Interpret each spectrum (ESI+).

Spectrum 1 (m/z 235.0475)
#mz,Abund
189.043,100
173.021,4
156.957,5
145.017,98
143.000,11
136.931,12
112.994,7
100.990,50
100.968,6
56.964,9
Reads as calcium adduct ion (CaC7H15O6+). It comes off at 216 s.

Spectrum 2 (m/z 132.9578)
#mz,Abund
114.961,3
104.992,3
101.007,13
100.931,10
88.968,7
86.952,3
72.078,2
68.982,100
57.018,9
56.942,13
Reads as inorganic or metal-containing ion. It comes off at 243 s.

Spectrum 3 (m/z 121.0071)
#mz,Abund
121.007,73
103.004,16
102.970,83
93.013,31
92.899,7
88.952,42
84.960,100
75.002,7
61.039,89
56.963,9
Reads as inorganic or metal-containing ion. It comes off at 220 s.

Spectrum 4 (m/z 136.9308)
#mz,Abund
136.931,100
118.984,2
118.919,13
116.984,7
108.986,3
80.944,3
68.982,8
Reads as inorganic or metal-containing ion. It comes off at 218 s.

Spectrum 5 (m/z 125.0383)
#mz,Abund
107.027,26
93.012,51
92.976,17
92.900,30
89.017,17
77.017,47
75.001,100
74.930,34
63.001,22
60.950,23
Reads as aluminium adduct ion (AlC2H10O4+). It comes off at 241 s.

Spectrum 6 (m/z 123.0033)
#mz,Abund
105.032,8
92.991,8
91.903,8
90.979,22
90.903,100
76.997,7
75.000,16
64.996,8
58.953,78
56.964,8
Reads as inorganic or metal-containing ion. This scan alone may not settle the call. It comes off at 208 s.

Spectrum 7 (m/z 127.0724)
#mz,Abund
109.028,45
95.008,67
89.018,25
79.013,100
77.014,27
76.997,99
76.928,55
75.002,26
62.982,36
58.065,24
Best ion formula, uncertain: C5H12NaO2+. This ion alone may not settle the call. Much of the strong signal is not assigned to this ion. It comes off at 224 s.

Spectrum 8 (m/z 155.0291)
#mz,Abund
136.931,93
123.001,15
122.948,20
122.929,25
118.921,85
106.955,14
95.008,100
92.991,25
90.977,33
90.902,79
Reads as inorganic or metal-containing ion. This scan alone may not settle the call. It comes off at 229 s.

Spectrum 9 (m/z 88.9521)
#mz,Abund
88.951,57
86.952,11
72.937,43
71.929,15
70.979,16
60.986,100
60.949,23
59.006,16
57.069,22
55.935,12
Reads as inorganic or metal-containing ion. It comes off at 216 s.

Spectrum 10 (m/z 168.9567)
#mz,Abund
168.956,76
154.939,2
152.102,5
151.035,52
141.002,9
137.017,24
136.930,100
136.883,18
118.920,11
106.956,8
Reads as inorganic or metal-containing ion. It comes off at 222 s.

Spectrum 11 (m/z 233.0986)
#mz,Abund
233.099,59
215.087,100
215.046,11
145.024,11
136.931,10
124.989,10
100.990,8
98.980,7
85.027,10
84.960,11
Formula candidates: C14H17OS+ (18% of fragment height). Precursor loses H2O to 215.087. It comes off at 246 s.

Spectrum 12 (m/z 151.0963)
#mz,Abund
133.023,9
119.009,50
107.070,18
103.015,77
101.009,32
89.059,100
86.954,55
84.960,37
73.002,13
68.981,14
C6H15O4+; most likely C6H14O4 as [M+H]+. No structure assigned. Much of the strong signal is not assigned to this ion. It comes off at 216 s.

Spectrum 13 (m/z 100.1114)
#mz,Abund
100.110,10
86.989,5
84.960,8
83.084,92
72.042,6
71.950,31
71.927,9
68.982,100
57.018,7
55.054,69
Ion formula C6H14N+; adduct and structure open. It comes off at 210 s.
Peak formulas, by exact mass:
55.054 C4H7+ (loss of C2H7N)
83.084 C6H11+ (loss of NH3)

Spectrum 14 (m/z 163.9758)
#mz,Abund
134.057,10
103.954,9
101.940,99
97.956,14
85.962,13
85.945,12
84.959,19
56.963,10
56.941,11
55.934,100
Reads as inorganic or metal-containing ion. It comes off at 223 s.

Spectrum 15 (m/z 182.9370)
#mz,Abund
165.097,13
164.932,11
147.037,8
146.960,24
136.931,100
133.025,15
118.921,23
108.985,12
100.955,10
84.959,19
Reads as inorganic or metal-containing ion. It comes off at 211 s.

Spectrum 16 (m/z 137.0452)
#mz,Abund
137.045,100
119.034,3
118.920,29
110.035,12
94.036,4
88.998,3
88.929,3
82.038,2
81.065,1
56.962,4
Best ion formula, uncertain: C5H5N4O+. The call may need more than this one scan. It comes off at 209 s.

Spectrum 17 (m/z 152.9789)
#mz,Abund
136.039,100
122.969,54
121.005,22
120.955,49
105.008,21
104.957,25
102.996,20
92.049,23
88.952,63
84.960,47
Reads as inorganic or metal-containing ion. This scan alone may not settle the call. It comes off at 238 s.

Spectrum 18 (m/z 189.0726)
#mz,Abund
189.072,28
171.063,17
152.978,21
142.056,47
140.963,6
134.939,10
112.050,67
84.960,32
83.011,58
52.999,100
Formula candidates: C6H14NaO5+ (42% of fragment height). It comes off at 242 s.

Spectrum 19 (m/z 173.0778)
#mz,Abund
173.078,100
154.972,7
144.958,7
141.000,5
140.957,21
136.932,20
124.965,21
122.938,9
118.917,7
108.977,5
Reads as inorganic or metal-containing ion. This scan alone may not settle the call. It comes off at 214 s.

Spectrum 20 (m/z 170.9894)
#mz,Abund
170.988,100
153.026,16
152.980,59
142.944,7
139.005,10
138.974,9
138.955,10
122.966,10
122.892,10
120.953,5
Reads as inorganic or metal-containing ion. It comes off at 217 s.

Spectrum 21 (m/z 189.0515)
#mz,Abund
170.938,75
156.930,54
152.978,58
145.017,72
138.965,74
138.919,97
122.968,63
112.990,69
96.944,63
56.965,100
Best ion formula, uncertain: C6H14KO4+. This ion alone may not settle the call. Much of the strong signal is not assigned to this ion. It comes off at 219 s.

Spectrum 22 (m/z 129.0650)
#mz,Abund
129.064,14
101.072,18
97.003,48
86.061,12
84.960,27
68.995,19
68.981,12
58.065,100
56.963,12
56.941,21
C5H9N2O2+; most likely C5H8N2O2 as [M+H]+. No structure assigned. Much of the strong signal is not assigned to this ion. It comes off at 207 s.

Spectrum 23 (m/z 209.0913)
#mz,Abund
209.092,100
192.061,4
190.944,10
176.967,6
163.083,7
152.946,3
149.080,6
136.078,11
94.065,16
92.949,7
C10H13N2O3+; most likely C10H12N2O3 as [M+H]+. No structure assigned. It comes off at 230 s.

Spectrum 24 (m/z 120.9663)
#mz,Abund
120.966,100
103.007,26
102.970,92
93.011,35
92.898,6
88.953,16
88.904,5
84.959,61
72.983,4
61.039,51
Reads as inorganic or metal-containing ion. It comes off at 234 s.

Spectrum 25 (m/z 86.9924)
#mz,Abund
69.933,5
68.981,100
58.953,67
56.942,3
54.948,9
Reads as inorganic or metal-containing ion. It comes off at 231 s.

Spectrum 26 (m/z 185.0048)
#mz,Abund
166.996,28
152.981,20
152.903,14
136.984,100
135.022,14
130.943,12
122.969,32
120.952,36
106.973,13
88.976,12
Reads as inorganic or metal-containing ion. It comes off at 221 s.

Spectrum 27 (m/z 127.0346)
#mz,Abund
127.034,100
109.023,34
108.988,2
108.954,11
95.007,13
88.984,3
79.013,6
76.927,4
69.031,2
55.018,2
Reads as magnesium adduct ion (MgC3H7N2O2+). This scan alone may not settle the call. It comes off at 212 s.

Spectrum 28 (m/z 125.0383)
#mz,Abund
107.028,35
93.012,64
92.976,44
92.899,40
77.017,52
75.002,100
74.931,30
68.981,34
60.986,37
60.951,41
Reads as aluminium adduct ion (AlC2H10O4+). It comes off at 211 s.

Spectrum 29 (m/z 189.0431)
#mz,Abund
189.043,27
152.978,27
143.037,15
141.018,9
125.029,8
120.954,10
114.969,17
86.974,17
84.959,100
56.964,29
Reads as calcium adduct ion (CaC6H13O4+). It comes off at 226 s.

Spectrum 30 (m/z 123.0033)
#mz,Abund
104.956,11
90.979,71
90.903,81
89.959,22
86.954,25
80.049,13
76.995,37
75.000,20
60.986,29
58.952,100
Reads as inorganic or metal-containing ion. This scan alone may not settle the call. It comes off at 239 s.

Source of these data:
Species: Mus musculus
Mass spectrometer: 6545 Q-TOF LC/MS
Material: bronchoalveolar lavage fluid
Treatment: ARDS, engineered EVs (IL10)
Health: ARDS
Latitude and longitude as deposited: 40.00 N, 83.02 W
Extract: chloroform-methanol-water (1:3:1)
Data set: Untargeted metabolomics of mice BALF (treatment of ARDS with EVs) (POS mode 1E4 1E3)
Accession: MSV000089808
